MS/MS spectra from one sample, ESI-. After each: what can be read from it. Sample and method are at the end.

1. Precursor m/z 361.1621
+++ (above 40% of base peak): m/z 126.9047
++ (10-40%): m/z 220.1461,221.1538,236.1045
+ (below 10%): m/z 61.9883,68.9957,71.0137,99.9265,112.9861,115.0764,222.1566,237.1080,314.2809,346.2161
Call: Composition C18H26NaO6-; not identified further. This ion alone may not settle the call. The spectrum may be mixed. RT = 9.8 min Collision energy 40.

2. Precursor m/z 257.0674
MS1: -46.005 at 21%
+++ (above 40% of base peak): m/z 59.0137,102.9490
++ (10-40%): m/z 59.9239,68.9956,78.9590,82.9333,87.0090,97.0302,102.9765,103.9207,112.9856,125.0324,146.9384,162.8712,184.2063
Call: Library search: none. Formula: undetermined. RT = 9.8 min Collision energy 40.

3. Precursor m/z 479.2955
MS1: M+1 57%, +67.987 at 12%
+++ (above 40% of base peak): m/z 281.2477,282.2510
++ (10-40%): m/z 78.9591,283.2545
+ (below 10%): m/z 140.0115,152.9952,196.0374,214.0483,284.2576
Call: Composition C23H45NO7P-; not identified further. The selected precursor is its M+1 isotope peak. RT = 9.8 min Collision energy 40.

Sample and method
Source: Caenorhabditis elegans
Method: negative mode
Fraction: 4-4.5 min
Treatment: heat shock
This injection: fractionation: fraction 4-4.5 min
Title: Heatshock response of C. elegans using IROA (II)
